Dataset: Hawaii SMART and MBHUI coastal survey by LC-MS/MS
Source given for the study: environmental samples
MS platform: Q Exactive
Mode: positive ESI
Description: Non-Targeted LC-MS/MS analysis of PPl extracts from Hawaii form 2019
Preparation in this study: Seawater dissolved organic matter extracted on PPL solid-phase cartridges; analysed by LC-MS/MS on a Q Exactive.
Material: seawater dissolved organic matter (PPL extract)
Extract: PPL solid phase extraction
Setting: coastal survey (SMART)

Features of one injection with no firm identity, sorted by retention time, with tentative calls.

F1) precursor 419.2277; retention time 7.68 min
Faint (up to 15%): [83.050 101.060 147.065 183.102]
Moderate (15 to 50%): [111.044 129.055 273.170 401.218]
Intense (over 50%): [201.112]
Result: [M+H]+ of C20H34O9; probably (AA-BD)2 linear, O=C(O)CCCCC(=O)OCCCCOC(=O)CCCCC(=O)OCCCCO or a near isomer. Confidence 0.73.
Peak formulas, by exact mass: m/z 83.050 C5H7O+ | m/z 101.060 C5H9O2+ | m/z 111.044 C6H7O2+ | m/z 129.055 C6H9O3+ | m/z 147.065 C6H11O4+ | m/z 183.102 C10H15O3+ | m/z 201.112 C10H17O4+ | m/z 273.170 C14H25O5+ | m/z 401.218 C20H33O8+ (loss of H2O)
Ranked candidates for C20H34O9 [M+H]+: (AA-BD)2 linear, O=C(O)CCCCC(=O)OCCCCOC(=O)CCCCC(=O)OCCCCO: 0.18 | something else: 0.82

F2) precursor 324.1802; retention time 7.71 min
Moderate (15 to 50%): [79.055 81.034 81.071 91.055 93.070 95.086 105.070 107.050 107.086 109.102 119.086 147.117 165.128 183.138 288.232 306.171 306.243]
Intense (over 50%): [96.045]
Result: Best ion formula, uncertain: C17H26NO5+. Confidence 0.82.
Peak formulas, by exact mass: m/z 79.055 C6H7+ | m/z 81.034 C5H5O+ | m/z 81.071 C6H9+ | m/z 91.055 C7H7+ | m/z 93.070 C7H9+ | m/z 95.086 C7H11+ | m/z 96.045 C5H6NO+ | m/z 105.070 C8H9+ | m/z 107.050 C7H7O+ | m/z 107.086 C8H11+ | m/z 109.102 C8H13+ | m/z 119.086 C9H11+ | m/z 147.117 C11H15+ | m/z 165.128 C11H17O+ | m/z 183.138 C11H19O2+ | m/z 306.171 C17H24NO4+ (loss of H2O)
Ranked candidates for C17H25NO5 [M+H]+: CCCCCC=CC=CC=CC(=O)C1(O)C(=O)NC(CO)C1O: 0.07 | 5-hydroxy-9-methylstreptimidone, CC=CC(C)=CC(C)(O)C(=O)CC(O)CC1CC(=O)N=C(O)C1: 0.04 | something else: 0.89

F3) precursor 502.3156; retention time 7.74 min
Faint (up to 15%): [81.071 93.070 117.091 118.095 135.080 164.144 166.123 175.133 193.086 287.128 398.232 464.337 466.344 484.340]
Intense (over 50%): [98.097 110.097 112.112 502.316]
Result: Tentative formulas, best first: C29H44NO6+, score 0.35. By mass alone: 166.123 C10H16NO+, 117.091 C6H13O2+, 112.112 C7H14N+, 110.097 C7H12N+, 98.097 C6H12N+, 93.070 C7H9+, 81.071 C6H9+.

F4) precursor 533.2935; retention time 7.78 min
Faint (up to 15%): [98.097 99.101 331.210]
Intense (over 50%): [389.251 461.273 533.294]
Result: Ion C24H46NaO11+, likely [M+Na]+ of C24H46O11; structure open. Confidence 0.72.
Peak formulas, by exact mass: m/z 389.251 C18H38NaO7+ | m/z 461.273 C21H42NaO9+ (loss of C3H4O2) | m/z 533.294 C24H46NaO11+ precursor

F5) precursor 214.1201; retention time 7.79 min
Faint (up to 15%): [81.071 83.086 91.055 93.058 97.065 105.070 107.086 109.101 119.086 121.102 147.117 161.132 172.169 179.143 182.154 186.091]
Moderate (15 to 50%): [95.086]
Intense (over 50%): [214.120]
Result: Best ion formula, uncertain: C12H17NNaO+. Another ion of the same compound would help confirm this. Confidence 0.54.
Peak formulas, by exact mass: m/z 81.071 C6H9+ | m/z 83.086 C6H11+ | m/z 91.055 C7H7+ | m/z 93.058 C6H7N+• | m/z 95.086 C7H11+ | m/z 97.065 C6H9O+ | m/z 105.070 C8H9+ | m/z 107.086 C8H11+ | m/z 109.101 C8H13+ | m/z 119.086 C9H11+ (loss of C3H6NNaO) | m/z 121.102 C9H13+ (loss of C3H4NNaO) | m/z 147.117 C11H15+ (loss of CH2NNaO) | m/z 161.132 C12H17+ (loss of NNaO) | m/z 214.120 C12H17NNaO+ precursor

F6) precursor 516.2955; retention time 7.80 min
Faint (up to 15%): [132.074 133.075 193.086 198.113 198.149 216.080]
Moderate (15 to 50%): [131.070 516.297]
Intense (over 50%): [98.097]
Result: By mass alone: 131.070 C6H11O3+, 98.097 C6H12N+.

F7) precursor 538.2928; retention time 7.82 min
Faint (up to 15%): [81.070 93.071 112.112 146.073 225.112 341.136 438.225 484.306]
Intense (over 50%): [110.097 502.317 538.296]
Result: Precursor loses HCl to 502.317. By mass alone: 110.097 C7H12N+, 93.071 C7H9+.

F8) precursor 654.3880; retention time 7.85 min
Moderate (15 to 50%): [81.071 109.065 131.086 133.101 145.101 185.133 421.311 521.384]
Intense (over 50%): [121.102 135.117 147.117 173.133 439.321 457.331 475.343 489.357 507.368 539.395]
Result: Tentative formulas, best first: C33H57N3O8P+, score 0.12. By mass alone: 173.133 C13H17+, 147.117 C11H15+, 145.101 C11H13+, 135.117 C10H15+, 133.101 C10H13+, 131.086 C10H11+, 121.102 C9H13+, 109.065 C7H9O+.
